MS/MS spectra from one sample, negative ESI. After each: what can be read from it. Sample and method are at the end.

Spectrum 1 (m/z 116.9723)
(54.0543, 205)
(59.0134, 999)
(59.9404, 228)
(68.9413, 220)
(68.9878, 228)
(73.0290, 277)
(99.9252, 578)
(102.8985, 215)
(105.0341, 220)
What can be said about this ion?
Unassigned. Eluted at 8.0 min. CE 35.

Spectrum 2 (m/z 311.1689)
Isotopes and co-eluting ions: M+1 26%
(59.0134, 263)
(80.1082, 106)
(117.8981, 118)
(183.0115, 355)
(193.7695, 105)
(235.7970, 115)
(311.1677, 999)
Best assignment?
Ion C17H27O3S-, likely [M-H]- of C17H28O3S; structure open. This scan alone may not settle the call. Eluted at 8.1 min. CE 35.
Fragment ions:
- 59.0134: C2H3O2-
- 183.0115: C8H7O3S- (C9H20 lost)
- 311.1677: C17H27O3S- precursor
Structure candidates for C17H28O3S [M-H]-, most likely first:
- 4-undecan-3-ylbenzenesulfonic acid, CCCCCCCCC(CC)c1ccc(S(=O)(=O)O)cc1, p=0.05
- C11-LAS, CCCCCCC(CCCC)c1ccc(S(=O)(=O)O)cc1, p=0.05
- 4-undecan-4-ylbenzenesulfonic acid, CCCCCCCC(CCC)c1ccc(S(=O)(=O)O)cc1 (in silico), p=0.03
- 4-undecylbenzenesulfonic acid, CCCCCCCCCCCc1ccc(S(=O)(=O)O)cc1, p=0.03
- not listed, p=0.84

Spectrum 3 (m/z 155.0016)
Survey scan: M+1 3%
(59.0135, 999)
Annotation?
Ion formula probably C3H7O5S-. The call may need more than this one scan. Eluted at 8.0 min. CE 35.
Fragment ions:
- 59.0135: C2H3O2- (CH4O3S lost)
Structure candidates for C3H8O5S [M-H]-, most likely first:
- LLQ, O=S(=O)(O)CC(O)CO, p=0.45
- 2,2-dihydroxypropane-1-sulfonic acid, CC(O)(O)CS(=O)(=O)O, p=0.03
- not listed, p=0.52

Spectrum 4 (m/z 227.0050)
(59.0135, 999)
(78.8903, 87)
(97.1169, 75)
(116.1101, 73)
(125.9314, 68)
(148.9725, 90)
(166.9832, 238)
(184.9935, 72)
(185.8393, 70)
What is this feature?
Tentative formulas, best first: C6H11O5S2- 0.18. The spectrum may be mixed. Eluted at 8.0 min. CE 35.

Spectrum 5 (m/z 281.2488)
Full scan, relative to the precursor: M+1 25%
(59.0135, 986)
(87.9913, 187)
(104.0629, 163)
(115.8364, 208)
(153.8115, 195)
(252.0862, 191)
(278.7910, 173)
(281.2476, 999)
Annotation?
Ion formula probably C18H33O2-. This scan alone may not settle the call. Eluted at 8.0 min. CE 35.
Fragment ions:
- 59.0135: C2H3O2-
- 104.0629: C8H8-•
- 281.2476: C18H33O2- precursor

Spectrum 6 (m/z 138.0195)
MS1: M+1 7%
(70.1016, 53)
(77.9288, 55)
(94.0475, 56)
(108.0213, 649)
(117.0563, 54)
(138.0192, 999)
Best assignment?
Ion C6H4NO3-, likely [M-H]- of C6H5NO3; structure open. Eluted at 8.0 min. CE 35.

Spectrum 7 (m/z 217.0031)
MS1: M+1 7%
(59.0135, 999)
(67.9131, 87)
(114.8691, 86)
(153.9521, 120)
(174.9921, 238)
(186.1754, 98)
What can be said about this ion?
Mass differences fit C2H2O to 174.9921. Eluted at 8.0 min. CE 35.

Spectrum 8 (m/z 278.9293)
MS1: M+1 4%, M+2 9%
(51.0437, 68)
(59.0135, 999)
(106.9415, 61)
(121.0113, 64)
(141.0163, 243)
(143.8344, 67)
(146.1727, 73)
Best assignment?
Reads as salt cluster ion (C4H6O8ClNaK-). Eluted at 8.0 min. CE 35.

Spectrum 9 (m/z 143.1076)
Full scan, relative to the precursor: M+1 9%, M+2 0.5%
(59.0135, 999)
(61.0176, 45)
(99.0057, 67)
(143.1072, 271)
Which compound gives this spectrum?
Ion C8H15O2-, likely [M-H]- of C8H16O2; structure open. Eluted at 8.1 min. CE 35.
Fragment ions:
- 59.0135: C2H3O2- (C6H12 lost)
- 143.1072: C8H15O2- precursor
Structure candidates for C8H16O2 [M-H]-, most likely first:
- octanoate, CCCCCCCC(=O)O, p=0.33
- Hexyl acetate, CCCCCCOC(C)=O, p=0.04
- not listed, p=0.63

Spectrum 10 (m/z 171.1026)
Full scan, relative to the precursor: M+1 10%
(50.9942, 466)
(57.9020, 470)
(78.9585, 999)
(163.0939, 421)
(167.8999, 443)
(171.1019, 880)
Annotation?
Ion formula probably C9H15O3-. Much of the strong signal is not assigned to this ion. Eluted at 8.0 min. CE 35.

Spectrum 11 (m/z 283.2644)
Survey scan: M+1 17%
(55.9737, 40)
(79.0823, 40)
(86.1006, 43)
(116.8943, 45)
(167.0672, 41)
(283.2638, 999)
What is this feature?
Ion formula probably C18H35O2-. Eluted at 8.0 min. CE 35.

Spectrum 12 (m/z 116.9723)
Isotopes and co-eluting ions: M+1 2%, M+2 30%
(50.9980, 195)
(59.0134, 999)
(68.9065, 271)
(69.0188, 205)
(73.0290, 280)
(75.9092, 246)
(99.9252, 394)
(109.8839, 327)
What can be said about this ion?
No confident match or formula. Eluted at 8.1 min. CE 35.

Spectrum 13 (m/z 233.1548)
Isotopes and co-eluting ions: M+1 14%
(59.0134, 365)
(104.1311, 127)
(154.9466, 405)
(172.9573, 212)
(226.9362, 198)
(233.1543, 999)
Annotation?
Ion formula C15H21O2-; adduct and structure open. Eluted at 8.0 min. CE 35.

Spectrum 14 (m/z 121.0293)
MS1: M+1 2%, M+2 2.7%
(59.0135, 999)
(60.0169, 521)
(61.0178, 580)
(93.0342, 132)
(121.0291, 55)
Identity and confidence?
Ion C7H5O2-, likely [M-H]- of C7H6O2; structure open. Eluted at 8.0 min. CE 35.

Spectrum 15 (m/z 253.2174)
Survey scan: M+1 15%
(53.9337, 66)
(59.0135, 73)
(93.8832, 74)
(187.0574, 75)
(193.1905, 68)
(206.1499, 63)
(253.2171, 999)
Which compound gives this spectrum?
Ion formula probably C16H29O2-. Eluted at 8.0 min. CE 35.

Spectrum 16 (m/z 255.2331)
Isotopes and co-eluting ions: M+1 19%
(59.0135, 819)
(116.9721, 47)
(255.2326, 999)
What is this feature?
Ion C16H31O2-, likely [M-H]- of C16H32O2; structure open. Likely class: Fatty Acyls. This scan alone may not settle the call. Eluted at 8.1 min. CE 35.
Fragment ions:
- 59.0135: C2H3O2- (C14H28 lost)
- 255.2326: C16H31O2- precursor
Structure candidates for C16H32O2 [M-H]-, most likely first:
- Palmitic acid, CCCCCCCCCCCCCCCC(=O)O, p=0.30
- Tetradecyl acetate, CCCCCCCCCCCCCCOC(C)=O, p=0.06
- not listed, p=0.64

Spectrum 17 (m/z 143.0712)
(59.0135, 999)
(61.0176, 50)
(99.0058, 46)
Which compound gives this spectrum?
Ion C7H11O3-, likely [M-H]- of C7H12O3; structure open. The spectrum may be mixed. Eluted at 8.1 min. CE 35.
Fragment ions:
- 59.0135: C2H3O2- (C5H8O lost)

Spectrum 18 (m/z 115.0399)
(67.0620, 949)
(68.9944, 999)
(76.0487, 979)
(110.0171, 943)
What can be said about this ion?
Ion formula C5H7O3-; adduct and structure open. This scan alone may not settle the call. Much of the strong signal is not assigned to this ion. The spectrum may be mixed. Eluted at 8.0 min. CE 35.

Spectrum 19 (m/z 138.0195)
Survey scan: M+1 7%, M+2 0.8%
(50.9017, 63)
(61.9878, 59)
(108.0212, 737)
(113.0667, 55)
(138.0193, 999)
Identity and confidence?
Ion C6H4NO3-, likely [M-H]- of C6H5NO3; structure open. Eluted at 8.1 min. CE 35.

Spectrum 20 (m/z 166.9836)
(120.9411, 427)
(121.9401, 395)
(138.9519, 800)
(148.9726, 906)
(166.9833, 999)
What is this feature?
Likely inorganic or metal-containing ion. Eluted at 8.0 min. CE 35.

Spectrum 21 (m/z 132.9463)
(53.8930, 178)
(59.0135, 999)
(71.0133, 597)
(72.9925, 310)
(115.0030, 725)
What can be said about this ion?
Not annotated. Eluted at 8.1 min. CE 35.

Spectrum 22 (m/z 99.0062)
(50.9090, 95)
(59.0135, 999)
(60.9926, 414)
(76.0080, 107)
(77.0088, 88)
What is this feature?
Reads as salt cluster ion (C2H4O3Na-). This scan alone may not settle the call. Eluted at 8.0 min. CE 35.

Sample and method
Sample origin: Vibrio cholerae
Mass spectrometer: Thermo Fusion Orbitrap
Sample metadata: strain: N16961 background; material: bacterial cells; method: hilic neg; sample source: Bacterial origin; factor: mutanat
Study: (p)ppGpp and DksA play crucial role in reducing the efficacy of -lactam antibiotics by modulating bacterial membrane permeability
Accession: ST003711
